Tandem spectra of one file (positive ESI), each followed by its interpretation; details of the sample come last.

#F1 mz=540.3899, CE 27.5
m/z 505.3517[65]; 351.2532[26] C21H35O4+ (C9H19NO3 lost); 311.2943[44] C20H39O2+; 283.2639[11] C18H35O2+; 277.2168[20] C18H29O2+; 259.2063[15] C18H27O+; 256.2639[41] C16H34NO+; 229.1436[79] C12H21O4+; 179.1429[13] C12H19O+; 173.1178[14] C9H17O3+; 135.1169[18] C10H15+; 121.1015[26] C9H13+; 119.0857[15] C9H11+; 109.1016[63] C8H13+; 107.0858[15] C8H11+; 102.0920[12]; 95.0861[25] C7H11+; 93.0705[33] C7H9+; 91.0549[25] C7H7+; 88.0763[19]; 81.0705[43] C6H9+; 79.0550[24] C6H7+; 71.0863[22] C5H11+; 70.0659[15]; 69.0706[11] C5H9+; 67.0551[100] C5H7+; 57.0707[18] C4H9+; 55.0550[15] C4H7+
Tentative composition C30H54NO7+.

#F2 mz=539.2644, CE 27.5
m/z 453.2279[34] C27H33O6+ (C4H6O2 lost); 435.2172[50] C27H31O5+ (C4H8O3 lost); 417.2062[21] C27H29O4+ (C4H10O4 lost); 407.2221[38] C26H31O4+ (C5H8O4 lost); 375.1948[23]; 199.1117[21] C14H15O+; 183.1172[32] C14H15+; 175.0757[23] C11H11O2+; 173.0966[20] C12H13O+; 171.1170[35] C13H15+; 169.1014[31] C13H13+; 161.0964[42] C11H13O+; 159.1171[58] C12H15+; 159.0807[100] C11H11O+; 157.1015[49] C12H13+; 149.0964[42] C10H13O+; 147.0806[92] C10H11O+; 131.0857[35] C10H11+; 129.0701[32] C10H9+; 119.0860[47] C9H11+; 117.0704[22] C9H9+; 107.0498[25] C7H7O+; 105.0705[21] C8H9+; 95.0498[19] C6H7O+; 91.0549[46] C7H7+; 81.0343[24] C5H5O+; 79.0549[28] C6H7+; 55.0188[20] C3H3O+
Tentative composition C31H39O8+.

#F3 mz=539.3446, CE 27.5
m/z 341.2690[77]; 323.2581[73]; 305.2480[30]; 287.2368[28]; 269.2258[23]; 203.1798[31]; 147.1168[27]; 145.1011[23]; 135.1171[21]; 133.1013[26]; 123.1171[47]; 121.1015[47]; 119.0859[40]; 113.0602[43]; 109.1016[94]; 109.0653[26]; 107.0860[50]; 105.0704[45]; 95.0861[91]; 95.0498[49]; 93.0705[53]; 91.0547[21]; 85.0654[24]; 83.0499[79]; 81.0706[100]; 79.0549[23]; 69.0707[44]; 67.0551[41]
By mass alone: 147.1168 C11H15+, 145.1011 C11H13+, 135.1171 C10H15+, 133.1013 C10H13+, 123.1171 C9H15+, 121.1015 C9H13+, 119.0859 C9H11+, 113.0602 C6H9O2+, 109.1016 C8H13+, 109.0653 C7H9O+, 107.0860 C8H11+, 105.0704 C8H9+, 95.0861 C7H11+, 95.0498 C6H7O+, 93.0705 C7H9+, 91.0547 C7H7+, 85.0654 C5H9O+, 83.0499 C5H7O+, 81.0706 C6H9+, 79.0549 C6H7+. Commonly read as 91.0547 (benzyl or tropylium), though other structures fit. Tentative formulas, best first: C27H47N4O7+ (score 0.08, explains 91%).

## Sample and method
Source given for the study: Melia azedarach
Mass spectrometer: Q Exactive
Dataset: Reference metabolome of Melia azedarach, several tissues, redundant spectra removed
